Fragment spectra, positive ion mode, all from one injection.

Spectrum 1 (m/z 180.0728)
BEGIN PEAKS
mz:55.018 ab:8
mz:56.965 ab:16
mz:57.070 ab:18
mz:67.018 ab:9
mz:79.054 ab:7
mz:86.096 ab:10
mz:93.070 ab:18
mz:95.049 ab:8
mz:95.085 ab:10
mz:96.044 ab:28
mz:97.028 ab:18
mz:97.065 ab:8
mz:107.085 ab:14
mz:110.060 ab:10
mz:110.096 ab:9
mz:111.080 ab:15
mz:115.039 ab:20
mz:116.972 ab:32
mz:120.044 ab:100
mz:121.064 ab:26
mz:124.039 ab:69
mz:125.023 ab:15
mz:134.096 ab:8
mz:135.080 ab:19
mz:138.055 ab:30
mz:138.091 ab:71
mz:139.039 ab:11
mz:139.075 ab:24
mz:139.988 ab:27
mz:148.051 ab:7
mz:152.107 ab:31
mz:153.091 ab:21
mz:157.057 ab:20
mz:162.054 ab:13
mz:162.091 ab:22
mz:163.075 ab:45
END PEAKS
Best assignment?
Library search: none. No confident formula. Small ions: 134.096 C9H12N+, 110.060 C6H8NO+, 107.085 C8H11+, 97.028 C5H5O2+, 96.044 C5H6NO+, 67.018 C4H3O+, 57.070 C4H9+, 55.018 C3H3O+. Eluted at 7.4 min.

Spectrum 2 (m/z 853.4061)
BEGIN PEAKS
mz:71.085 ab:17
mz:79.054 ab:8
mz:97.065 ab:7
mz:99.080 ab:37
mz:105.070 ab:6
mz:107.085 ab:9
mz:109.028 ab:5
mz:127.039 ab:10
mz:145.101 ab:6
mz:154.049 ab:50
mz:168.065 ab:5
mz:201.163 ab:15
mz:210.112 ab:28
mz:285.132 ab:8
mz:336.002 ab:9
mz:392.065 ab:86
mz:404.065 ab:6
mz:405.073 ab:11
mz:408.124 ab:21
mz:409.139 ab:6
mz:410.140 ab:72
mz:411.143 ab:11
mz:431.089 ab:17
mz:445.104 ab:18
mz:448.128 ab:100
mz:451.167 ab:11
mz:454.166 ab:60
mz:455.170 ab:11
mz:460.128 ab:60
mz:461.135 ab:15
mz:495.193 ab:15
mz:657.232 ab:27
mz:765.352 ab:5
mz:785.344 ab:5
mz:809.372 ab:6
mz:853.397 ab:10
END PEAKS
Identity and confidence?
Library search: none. No confident formula. Small ions: 154.049 C7H8NO3+, 145.101 C11H13+, 127.039 C6H7O3+, 107.085 C8H11+, 105.070 C8H9+, 99.080 C6H11O+, 97.065 C6H9O+, 79.054 C6H7+, 71.085 C5H11+. Eluted at 7.4 min.

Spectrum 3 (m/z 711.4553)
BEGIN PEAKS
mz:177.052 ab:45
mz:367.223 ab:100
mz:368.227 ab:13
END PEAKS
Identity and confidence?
Best ion formula, uncertain: C44H64NaO6+. Likely class: Prenol lipids. Estimated probability 0.72. Eluted at 7.4 min.
Peaks:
- 177.052 C8H10NaO3+
- 367.223 C22H32NaO3+

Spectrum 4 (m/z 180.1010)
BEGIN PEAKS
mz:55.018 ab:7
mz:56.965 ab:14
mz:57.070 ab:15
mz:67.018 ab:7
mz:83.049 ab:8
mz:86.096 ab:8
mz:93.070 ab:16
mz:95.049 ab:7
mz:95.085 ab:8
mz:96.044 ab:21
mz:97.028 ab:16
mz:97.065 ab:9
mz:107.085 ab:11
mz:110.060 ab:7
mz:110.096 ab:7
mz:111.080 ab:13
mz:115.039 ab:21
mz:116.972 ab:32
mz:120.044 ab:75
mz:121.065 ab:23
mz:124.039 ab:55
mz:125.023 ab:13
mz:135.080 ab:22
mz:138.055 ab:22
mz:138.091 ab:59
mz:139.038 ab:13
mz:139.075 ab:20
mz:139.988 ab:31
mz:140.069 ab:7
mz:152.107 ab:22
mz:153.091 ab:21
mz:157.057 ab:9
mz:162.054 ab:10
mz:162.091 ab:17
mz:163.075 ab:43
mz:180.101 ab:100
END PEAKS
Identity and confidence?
Best ion formula, uncertain: C10H14NO2+. Estimated probability 0.87. Eluted at 7.4 min.
Peaks:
- 55.018 C3H3O+
- 57.070 C4H9+
- 67.018 C4H3O+
- 83.049 C5H7O+
- 93.070 C7H9+
- 95.049 C6H7O+
- 95.085 C7H11+
- 96.044 C5H6NO+
- 97.028 C5H5O2+
- 97.065 C6H9O+
- 107.085 C8H11+
- 110.060 C6H8NO+
- 110.096 C7H12N+
- 111.080 C7H11O+
- 120.044 C7H6NO+
- 121.065 C8H9O+
- 124.039 C6H6NO2+
- 135.080 C9H11O+
- 138.055 C7H8NO2+
- 138.091 C8H12NO+
- 139.075 C8H11O2+
- 152.107 C9H14NO+
- 153.091 C9H13O2+
- 162.091 C10H12NO+
- 163.075 C10H11O2+
- 180.101 C10H14NO2+ (precursor)

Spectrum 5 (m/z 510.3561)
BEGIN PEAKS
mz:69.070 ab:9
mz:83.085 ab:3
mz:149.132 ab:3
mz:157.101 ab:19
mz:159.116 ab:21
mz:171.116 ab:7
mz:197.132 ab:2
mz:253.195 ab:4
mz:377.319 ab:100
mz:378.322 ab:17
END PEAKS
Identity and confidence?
Best ion formula, uncertain: C32H48NO4+. Estimated probability 0.88. Eluted at 7.4 min.
Peaks:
- 69.070 C5H9+
- 157.101 C12H13+
- 159.116 C12H15+
- 171.116 C13H15+
- 377.319 C28H41+

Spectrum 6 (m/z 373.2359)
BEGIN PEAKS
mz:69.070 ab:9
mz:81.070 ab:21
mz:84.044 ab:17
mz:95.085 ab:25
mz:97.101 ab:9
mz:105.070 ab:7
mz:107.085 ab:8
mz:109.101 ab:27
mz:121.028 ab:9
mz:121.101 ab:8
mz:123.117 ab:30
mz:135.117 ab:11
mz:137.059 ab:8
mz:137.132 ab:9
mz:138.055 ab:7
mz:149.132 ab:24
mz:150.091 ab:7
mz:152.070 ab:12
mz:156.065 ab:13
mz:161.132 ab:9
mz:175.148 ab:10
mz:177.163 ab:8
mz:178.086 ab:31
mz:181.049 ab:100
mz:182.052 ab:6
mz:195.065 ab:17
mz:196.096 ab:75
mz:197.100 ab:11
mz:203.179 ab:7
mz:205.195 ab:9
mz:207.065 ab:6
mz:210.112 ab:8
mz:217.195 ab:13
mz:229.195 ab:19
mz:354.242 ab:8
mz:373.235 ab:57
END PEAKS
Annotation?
Ion C23H33O4+, likely [M+H]+ of C23H32O4; structure open. This scan alone may not settle the call. Estimated probability 0.80. Eluted at 7.4 min.
Peaks:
- 69.070 C5H9+
- 81.070 C6H9+
- 95.085 C7H11+
- 97.101 C7H13+
- 105.070 C8H9+
- 107.085 C8H11+
- 109.101 C8H13+
- 121.028 C7H5O2+
- 121.101 C9H13+
- 123.117 C9H15+
- 135.117 C10H15+
- 137.059 C8H9O2+
- 137.132 C10H17+
- 149.132 C11H17+
- 161.132 C12H17+
- 175.148 C13H19+
- 177.163 C13H21+
- 181.049 C9H9O4+
- 195.065 C10H11O4+
- 203.179 C15H23+
- 205.195 C15H25+
- 207.065 C11H11O4+
- 217.195 C16H25+
- 229.195 C17H25+
- 373.235 C23H33O4+ (precursor)

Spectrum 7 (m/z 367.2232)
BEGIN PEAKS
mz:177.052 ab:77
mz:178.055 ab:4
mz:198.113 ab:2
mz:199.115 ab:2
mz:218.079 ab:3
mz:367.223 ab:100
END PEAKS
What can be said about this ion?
Best ion formula, uncertain: C22H32NaO3+. Likely class: Prenol lipids. Estimated probability 0.81. Eluted at 7.4 min.
Possible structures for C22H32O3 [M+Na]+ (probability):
- Tricycloalternarene 4a, COC1CCC(=O)C2=C1OC1(C)CC=C(C(C)CCC=C(C)C)C1C2 (19%)
- Tricycloalternarene 4b, COC1CCC2=C(CC3C(C(C)CCC=C(C)C)=CCC3(C)O2)C1=O (16%)
- none of these (65%)
Peaks:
- 177.052 C8H10NaO3+
- 367.223 C22H32NaO3+ (precursor)

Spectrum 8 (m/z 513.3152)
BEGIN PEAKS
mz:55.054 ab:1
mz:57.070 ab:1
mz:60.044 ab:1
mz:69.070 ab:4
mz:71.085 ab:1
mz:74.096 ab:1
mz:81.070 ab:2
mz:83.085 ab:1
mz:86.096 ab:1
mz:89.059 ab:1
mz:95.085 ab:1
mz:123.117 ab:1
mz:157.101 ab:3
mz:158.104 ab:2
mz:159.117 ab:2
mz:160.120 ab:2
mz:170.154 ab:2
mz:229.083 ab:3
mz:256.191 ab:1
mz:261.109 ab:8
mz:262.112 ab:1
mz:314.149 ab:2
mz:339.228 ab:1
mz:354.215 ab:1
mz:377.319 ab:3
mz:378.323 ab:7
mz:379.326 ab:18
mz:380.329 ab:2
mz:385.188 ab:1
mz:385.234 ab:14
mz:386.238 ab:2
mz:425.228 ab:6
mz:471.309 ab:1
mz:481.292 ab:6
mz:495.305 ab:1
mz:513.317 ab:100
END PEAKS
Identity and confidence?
Best ion formula, uncertain: C29H46NaO6+. This scan alone may not settle the call. Estimated probability 0.55. Eluted at 7.4 min.
Peaks:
- 57.070 C4H9+
- 69.070 C5H9+
- 81.070 C6H9+
- 157.101 C12H13+
- 159.117 C12H15+
- 229.083 C12H14NaO3+
- 261.109 C13H18NaO4+
- 314.149 C17H23NaO4+•
- 339.228 C21H32NaO2+
- 377.319 C28H41+
- 385.234 C22H34NaO4+
- 425.228 C24H34NaO5+
- 481.292 C28H42NaO5+
- 513.317 C29H46NaO6+ (precursor)

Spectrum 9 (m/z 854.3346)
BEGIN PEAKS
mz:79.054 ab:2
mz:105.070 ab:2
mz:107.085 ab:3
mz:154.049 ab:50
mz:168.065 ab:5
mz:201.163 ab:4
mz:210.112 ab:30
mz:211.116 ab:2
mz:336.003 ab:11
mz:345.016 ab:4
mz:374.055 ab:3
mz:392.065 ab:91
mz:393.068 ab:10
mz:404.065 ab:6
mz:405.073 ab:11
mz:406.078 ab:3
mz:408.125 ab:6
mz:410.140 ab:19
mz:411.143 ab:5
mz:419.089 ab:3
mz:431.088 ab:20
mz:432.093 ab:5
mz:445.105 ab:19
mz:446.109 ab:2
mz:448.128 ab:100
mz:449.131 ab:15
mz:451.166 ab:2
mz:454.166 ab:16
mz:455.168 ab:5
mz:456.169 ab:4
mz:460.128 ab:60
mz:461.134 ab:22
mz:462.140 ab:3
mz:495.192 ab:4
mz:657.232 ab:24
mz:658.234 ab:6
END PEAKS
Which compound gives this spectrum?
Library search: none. No confident formula. Small ions: 168.065 C8H10NO3+, 154.049 C7H8NO3+. Eluted at 7.5 min.

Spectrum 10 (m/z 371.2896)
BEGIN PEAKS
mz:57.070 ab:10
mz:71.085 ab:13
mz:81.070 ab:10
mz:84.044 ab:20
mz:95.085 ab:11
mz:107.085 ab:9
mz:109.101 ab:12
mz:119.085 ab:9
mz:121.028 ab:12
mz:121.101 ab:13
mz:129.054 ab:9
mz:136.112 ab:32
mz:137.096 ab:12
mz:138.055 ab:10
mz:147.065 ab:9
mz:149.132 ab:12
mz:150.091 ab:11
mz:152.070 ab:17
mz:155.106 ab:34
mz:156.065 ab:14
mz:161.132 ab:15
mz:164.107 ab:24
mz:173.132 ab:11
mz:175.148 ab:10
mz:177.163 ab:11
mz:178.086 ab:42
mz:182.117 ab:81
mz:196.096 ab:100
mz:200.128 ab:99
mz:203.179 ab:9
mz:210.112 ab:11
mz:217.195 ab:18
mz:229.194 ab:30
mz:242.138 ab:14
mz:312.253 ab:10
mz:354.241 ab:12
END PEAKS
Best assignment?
Ion C20H39N2O4+, likely [M+NH4]+ of C20H35NO4; structure open. This scan alone may not settle the call. Estimated probability 0.77. Eluted at 7.5 min.
Peaks:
- 57.070 C4H9+
- 71.085 C5H11+
- 81.070 C6H9+
- 84.044 C4H6NO+
- 95.085 C7H11+
- 107.085 C8H11+
- 109.101 C8H13+
- 119.085 C9H11+
- 121.028 C7H5O2+
- 121.101 C9H13+
- 129.054 C6H9O3+
- 136.112 C9H14N+
- 137.096 C9H13O+
- 138.055 C7H8NO2+
- 147.065 C6H11O4+
- 149.132 C11H17+
- 150.091 C9H12NO+
- 152.070 C8H10NO2+
- 155.106 C9H15O2+
- 156.065 C7H10NO3+
- 161.132 C12H17+
- 164.107 C10H14NO+
- 173.132 C13H17+
- 175.148 C13H19+
- 177.163 C13H21+
- 178.086 C10H12NO2+
- 182.117 C10H16NO2+
- 196.096 C10H14NO3+
- 200.128 C10H18NO3+
- 203.179 C15H23+
- 229.194 C17H25+
- 242.138 C12H20NO4+
- 312.253 C18H34NO3+

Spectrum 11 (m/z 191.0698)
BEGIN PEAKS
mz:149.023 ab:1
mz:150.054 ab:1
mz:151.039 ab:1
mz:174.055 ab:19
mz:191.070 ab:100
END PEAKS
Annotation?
Likely calcium adduct ion: CaC5H15N2O3+. This scan alone may not settle the call. Estimated probability 0.73. Eluted at 7.5 min.

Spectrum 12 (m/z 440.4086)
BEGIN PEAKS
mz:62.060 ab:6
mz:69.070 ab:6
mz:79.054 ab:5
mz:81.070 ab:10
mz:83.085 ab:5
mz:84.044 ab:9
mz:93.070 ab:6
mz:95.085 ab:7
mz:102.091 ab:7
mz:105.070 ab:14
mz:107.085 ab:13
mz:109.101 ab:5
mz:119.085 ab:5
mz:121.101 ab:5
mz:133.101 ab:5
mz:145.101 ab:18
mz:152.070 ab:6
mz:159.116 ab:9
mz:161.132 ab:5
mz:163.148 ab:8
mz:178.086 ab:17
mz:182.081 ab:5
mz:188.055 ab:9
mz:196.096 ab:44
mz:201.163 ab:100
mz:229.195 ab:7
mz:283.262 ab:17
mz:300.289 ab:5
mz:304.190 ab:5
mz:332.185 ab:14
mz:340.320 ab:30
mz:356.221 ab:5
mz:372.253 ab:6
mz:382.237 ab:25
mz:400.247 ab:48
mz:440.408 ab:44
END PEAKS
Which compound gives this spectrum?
Best ion formula, uncertain: C27H54NO3+. Estimated probability 0.56. Eluted at 7.5 min.
Possible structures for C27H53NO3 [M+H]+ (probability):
- CCCCCCCCCCCCCCCC(=O)OCCN1C(C)(C)CC(O)CC1(C)C (in silico) (14%)
- none of these (86%)
Peaks:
- 62.060 C2H8NO+
- 69.070 C5H9+
- 79.054 C6H7+
- 81.070 C6H9+
- 83.085 C6H11+
- 84.044 C4H6NO+
- 93.070 C7H9+
- 95.085 C7H11+
- 102.091 C5H12NO+
- 105.070 C8H9+
- 107.085 C8H11+
- 109.101 C8H13+
- 119.085 C9H11+
- 121.101 C9H13+
- 133.101 C10H13+
- 145.101 C11H13+
- 159.116 C12H15+
- 161.132 C12H17+
- 163.148 C12H19+
- 201.163 C15H21+
- 229.195 C17H25+
- 283.262 C18H35O2+
- 300.289 C18H38NO2+
- 340.320 C21H42NO2+
- 440.408 C27H54NO3+ (precursor)

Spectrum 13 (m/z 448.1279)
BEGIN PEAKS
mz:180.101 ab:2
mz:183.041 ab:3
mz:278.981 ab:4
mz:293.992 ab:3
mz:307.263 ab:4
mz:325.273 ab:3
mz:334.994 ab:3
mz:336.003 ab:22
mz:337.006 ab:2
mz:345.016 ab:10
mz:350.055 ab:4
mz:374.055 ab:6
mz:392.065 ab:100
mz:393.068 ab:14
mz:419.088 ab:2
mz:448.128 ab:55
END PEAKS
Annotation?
Reads as metal adduct ion. Estimated probability 0.50. Eluted at 7.5 min.

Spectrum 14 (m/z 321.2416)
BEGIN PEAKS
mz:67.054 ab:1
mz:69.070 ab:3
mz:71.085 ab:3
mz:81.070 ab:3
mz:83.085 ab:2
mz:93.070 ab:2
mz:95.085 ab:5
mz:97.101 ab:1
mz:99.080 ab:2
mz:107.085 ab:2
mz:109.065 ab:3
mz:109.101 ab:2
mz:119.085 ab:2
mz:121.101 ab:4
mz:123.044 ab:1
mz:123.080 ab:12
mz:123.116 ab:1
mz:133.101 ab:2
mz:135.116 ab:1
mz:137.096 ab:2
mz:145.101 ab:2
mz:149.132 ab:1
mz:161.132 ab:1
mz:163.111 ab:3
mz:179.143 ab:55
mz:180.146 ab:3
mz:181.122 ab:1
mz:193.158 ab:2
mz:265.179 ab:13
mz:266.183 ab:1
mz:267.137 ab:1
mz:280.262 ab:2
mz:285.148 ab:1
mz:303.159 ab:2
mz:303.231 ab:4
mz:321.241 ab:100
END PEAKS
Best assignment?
A weak lead: FA 20:4;O, C20H32O3, [M+H]+. Estimated probability 0.53. Eluted at 7.5 min.
Peaks:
- 69.070 C5H9+
- 71.085 C5H11+
- 81.070 C6H9+
- 95.085 C7H11+
- 107.085 C8H11+
- 109.065 C7H9O+
- 121.101 C9H13+
- 123.080 C8H11O+
- 163.111 C11H15O+
- 179.143 C12H19O+
- 265.179 C16H25O3+
- 303.231 C20H31O2+
- 321.241 C20H33O3+ (precursor)

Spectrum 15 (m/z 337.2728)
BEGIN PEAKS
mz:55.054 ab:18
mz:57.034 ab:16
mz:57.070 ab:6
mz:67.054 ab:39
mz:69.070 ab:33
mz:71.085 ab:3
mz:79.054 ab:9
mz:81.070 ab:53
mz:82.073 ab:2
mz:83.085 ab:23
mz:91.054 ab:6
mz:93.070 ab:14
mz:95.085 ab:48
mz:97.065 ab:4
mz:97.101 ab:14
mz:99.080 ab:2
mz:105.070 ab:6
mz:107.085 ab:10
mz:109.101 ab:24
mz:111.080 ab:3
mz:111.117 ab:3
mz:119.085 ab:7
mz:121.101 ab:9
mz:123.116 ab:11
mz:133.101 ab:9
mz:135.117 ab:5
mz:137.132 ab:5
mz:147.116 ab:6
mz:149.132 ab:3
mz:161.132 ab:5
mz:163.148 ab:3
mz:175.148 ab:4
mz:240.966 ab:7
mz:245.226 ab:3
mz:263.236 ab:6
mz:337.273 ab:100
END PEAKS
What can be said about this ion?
Likely the lipid MG 18:2 (C21H38O4, [M+H-H2O]+). Estimated probability 0.70. Eluted at 7.5 min.
Peaks:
- 55.054 C4H7+
- 57.034 C3H5O+
- 57.070 C4H9+
- 67.054 C5H7+
- 69.070 C5H9+
- 71.085 C5H11+
- 79.054 C6H7+
- 81.070 C6H9+
- 83.085 C6H11+
- 91.054 C7H7+
- 93.070 C7H9+
- 95.085 C7H11+
- 97.065 C6H9O+
- 97.101 C7H13+
- 99.080 C6H11O+
- 105.070 C8H9+
- 107.085 C8H11+
- 109.101 C8H13+
- 111.080 C7H11O+
- 111.117 C8H15+
- 119.085 C9H11+
- 121.101 C9H13+
- 123.116 C9H15+
- 133.101 C10H13+
- 135.117 C10H15+
- 137.132 C10H17+
- 147.116 C11H15+
- 149.132 C11H17+
- 161.132 C12H17+
- 163.148 C12H19+
- 175.148 C13H19+
- 245.226 C18H29+
- 263.236 C18H31O+
- 337.273 C21H37O3+ (precursor)

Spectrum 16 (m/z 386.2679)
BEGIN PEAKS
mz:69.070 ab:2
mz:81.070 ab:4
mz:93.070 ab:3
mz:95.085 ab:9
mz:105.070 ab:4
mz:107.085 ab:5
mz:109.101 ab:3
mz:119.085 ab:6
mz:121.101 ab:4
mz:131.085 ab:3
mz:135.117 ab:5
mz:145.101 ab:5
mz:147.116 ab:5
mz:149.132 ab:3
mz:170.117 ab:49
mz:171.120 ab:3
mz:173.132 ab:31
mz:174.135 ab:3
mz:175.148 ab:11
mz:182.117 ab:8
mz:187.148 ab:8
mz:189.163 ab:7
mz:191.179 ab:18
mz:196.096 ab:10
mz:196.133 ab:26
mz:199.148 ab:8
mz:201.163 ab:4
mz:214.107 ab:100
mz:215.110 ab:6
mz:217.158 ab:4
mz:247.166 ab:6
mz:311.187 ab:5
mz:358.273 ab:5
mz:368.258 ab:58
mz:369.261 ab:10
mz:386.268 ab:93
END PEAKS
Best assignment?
Ion C24H36NO3+, likely [M+H]+ of C24H35NO3; structure open. Estimated probability 0.91. Eluted at 7.5 min.
Peaks:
- 81.070 C6H9+
- 95.085 C7H11+
- 107.085 C8H11+
- 119.085 C9H11+
- 121.101 C9H13+
- 135.117 C10H15+
- 145.101 C11H13+
- 147.116 C11H15+
- 170.117 C9H16NO2+
- 173.132 C13H17+
- 175.148 C13H19+
- 182.117 C10H16NO2+
- 187.148 C14H19+
- 189.163 C14H21+
- 191.179 C14H23+
- 196.096 C10H14NO3+
- 196.133 C11H18NO2+
- 199.148 C15H19+
- 201.163 C15H21+
- 217.158 C15H21O+
- 358.273 C23H36NO2+
- 368.258 C24H34NO2+
- 386.268 C24H36NO3+ (precursor)

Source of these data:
Organism: Alternaria
Mass spectrometer: Q Exactive
Sample: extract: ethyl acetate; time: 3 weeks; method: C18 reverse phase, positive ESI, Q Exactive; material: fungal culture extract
Data set: Chemical and Genetic Fungal Diversity
Repository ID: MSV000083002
